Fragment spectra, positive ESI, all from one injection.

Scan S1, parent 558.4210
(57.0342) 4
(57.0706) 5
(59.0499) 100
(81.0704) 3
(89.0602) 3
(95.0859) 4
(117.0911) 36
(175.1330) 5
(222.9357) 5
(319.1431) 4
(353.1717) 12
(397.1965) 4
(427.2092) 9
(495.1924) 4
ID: Tentatively PPG (9), CC(O)COC(C)COC(C)COC(C)COC(C)COC(C)COC(C)COC(C)COC(C)CO (C27H56O10, [M+NH4]+). It comes off at 41.6 min.
Ranked candidates for C27H56O10 [M+NH4]+: PPG (9), CC(O)COC(C)COC(C)COC(C)COC(C)COC(C)COC(C)COC(C)COC(C)CO (0.56); other (0.44)
Annotated peaks: 57.0342 C3H5O+; 57.0706 C4H9+; 59.0499 C3H7O+; 95.0859 C7H11+; 117.0911 C6H13O2+; 175.1330 C9H19O3+

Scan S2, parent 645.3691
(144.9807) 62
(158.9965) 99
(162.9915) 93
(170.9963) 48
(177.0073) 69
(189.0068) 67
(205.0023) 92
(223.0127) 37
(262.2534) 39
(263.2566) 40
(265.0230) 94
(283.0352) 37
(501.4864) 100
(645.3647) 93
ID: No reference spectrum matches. No formula scored well. It comes off at 41.7 min.

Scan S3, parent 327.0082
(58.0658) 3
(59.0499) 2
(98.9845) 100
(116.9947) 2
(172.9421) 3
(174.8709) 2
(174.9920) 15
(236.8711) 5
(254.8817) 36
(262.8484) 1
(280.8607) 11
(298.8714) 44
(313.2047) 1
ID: Best ion formula, uncertain: C9H19Cl3O4P+. It comes off at 41.4 min.
Ranked candidates for C9H18Cl3O4P [M+H]+: Tris(1-chloro-2-propyl)phosphate, CC(CCl)OP(=O)(OC(C)CCl)OC(C)CCl (0.22); other (0.78)

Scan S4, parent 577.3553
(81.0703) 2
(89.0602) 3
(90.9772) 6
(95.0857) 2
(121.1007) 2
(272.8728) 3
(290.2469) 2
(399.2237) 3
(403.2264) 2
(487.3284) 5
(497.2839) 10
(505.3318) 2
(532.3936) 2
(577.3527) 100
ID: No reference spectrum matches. No formula scored well. By mass alone: 95.0857 C7H11+, 89.0602 C4H9O2+, 81.0703 C6H9+. It comes off at 41.5 min.

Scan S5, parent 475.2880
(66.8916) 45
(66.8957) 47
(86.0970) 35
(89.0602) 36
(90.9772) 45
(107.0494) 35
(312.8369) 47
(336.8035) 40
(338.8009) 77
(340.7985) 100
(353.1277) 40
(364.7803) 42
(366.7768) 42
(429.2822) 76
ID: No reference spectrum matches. No formula scored well. By mass alone: 107.0494 C7H7O+, 89.0602 C4H9O2+, 86.0970 C5H12N+. It comes off at 41.4 min.

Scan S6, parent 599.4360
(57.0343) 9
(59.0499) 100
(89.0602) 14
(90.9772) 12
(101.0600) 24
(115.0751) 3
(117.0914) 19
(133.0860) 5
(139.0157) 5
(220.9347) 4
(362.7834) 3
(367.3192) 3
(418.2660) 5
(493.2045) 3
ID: Tentatively CC(O)COC(C)COC(C)COC(C)COC(C)COCC(C)OCC(C)OCC(C)OCC(C)OCC(C)O or a related isomer (C30H62O11, [M+H]+). It comes off at 41.5 min.
Ranked candidates for C30H62O11 [M+H]+: PPG (10), CC(O)COC(C)COC(C)COC(C)COC(C)COC(C)COC(C)COC(C)COC(C)COC(C)CO (0.30); CC(O)COC(C)COC(C)COC(C)COC(C)COCC(C)OCC(C)OCC(C)OCC(C)OCC(C)O (0.13); other (0.57)
Annotated peaks: 57.0343 C3H5O+; 59.0499 C3H7O+; 89.0602 C4H9O2+; 101.0600 C5H9O2+; 117.0914 C6H13O2+; 133.0860 C6H13O3+

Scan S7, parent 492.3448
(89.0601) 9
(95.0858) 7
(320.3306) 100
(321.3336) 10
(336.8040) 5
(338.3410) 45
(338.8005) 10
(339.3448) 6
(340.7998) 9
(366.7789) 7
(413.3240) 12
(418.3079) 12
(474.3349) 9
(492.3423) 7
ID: The ion is C25H51NO6P+. It comes off at 41.6 min.

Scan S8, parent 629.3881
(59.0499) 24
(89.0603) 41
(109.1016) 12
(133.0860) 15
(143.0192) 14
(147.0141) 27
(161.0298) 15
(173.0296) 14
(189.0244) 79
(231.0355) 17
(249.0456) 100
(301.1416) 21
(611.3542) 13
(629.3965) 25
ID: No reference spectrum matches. No formula scored well. By mass alone: 133.0860 C6H13O3+, 109.1016 C8H13+, 89.0603 C4H9O2+. It comes off at 41.7 min.

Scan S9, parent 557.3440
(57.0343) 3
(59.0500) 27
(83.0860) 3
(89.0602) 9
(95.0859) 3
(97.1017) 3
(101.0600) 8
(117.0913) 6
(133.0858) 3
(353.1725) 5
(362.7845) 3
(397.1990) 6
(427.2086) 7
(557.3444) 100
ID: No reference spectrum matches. No formula scored well. By mass alone: 133.0858 C6H13O3+, 117.0913 C6H13O2+, 101.0600 C5H9O2+, 97.1017 C7H13+, 95.0859 C7H11+, 89.0602 C4H9O2+, 83.0860 C6H11+. It comes off at 41.7 min.

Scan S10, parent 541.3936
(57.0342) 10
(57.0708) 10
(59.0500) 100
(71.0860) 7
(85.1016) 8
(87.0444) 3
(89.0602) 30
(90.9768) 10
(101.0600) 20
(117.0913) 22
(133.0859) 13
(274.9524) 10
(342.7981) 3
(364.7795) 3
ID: Tentatively PPG (9), CC(O)COC(C)COC(C)COC(C)COC(C)COC(C)COC(C)COC(C)COC(C)CO (C27H56O10, [M+H]+). It comes off at 41.6 min.
Ranked candidates for C27H56O10 [M+H]+: PPG (9), CC(O)COC(C)COC(C)COC(C)COC(C)COC(C)COC(C)COC(C)COC(C)CO (0.62); other (0.38)
Annotated peaks: 57.0342 C3H5O+; 57.0708 C4H9+; 59.0500 C3H7O+; 71.0860 C5H11+; 85.1016 C6H13+; 89.0602 C4H9O2+; 101.0600 C5H9O2+; 117.0913 C6H13O2+; 133.0859 C6H13O3+

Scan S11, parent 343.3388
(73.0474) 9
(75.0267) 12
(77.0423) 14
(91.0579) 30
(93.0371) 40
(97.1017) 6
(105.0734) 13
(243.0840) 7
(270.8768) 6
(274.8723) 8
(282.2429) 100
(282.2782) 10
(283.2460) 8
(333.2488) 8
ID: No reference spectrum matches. No formula scored well. By mass alone: 97.1017 C7H13+. It comes off at 41.6 min.

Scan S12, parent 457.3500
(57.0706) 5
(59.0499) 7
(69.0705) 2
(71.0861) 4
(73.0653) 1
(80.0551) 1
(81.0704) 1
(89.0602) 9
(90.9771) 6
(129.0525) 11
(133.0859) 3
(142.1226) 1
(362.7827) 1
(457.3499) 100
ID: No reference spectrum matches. No formula scored well. By mass alone: 142.1226 C8H16NO+, 133.0859 C6H13O3+, 89.0602 C4H9O2+, 81.0704 C6H9+, 73.0653 C4H9O+, 71.0861 C5H11+, 69.0705 C5H9+. It comes off at 41.6 min.

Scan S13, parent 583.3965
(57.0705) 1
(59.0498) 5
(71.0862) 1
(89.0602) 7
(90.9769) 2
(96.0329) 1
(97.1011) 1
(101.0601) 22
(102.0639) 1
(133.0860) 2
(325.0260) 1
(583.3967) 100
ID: Likely formula C34H56O6 ([M+Na]+, ion C34H56NaO6+). Another ion of the same compound would help confirm this. It comes off at 41.5 min.
Annotated peaks: 57.0705 C4H9+; 59.0498 C3H7O+; 71.0862 C5H11+; 97.1011 C7H13+; 101.0601 C5H9O2+; 583.3967 C34H56NaO6+ precursor

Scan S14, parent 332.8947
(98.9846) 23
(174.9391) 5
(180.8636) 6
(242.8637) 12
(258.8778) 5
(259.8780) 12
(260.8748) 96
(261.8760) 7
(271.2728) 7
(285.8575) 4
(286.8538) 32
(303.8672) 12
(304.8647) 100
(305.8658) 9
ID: Reads as inorganic or metal-containing ion. It comes off at 41.5 min.

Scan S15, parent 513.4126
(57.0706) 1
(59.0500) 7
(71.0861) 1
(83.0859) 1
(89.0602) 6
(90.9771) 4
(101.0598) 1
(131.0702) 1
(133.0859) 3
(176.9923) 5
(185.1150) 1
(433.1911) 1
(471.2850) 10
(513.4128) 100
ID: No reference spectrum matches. No formula scored well. By mass alone: 133.0859 C6H13O3+, 131.0702 C6H11O3+, 101.0598 C5H9O2+, 89.0602 C4H9O2+, 83.0859 C6H11+, 71.0861 C5H11+. It comes off at 41.7 min.

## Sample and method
Organism: Bathymodiolus brooksi
Mass spectrometer: Q Exactive
Preparation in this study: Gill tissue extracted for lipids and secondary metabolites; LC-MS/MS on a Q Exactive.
This injection: material: gill tissue
Project: Bathymodiolus comp
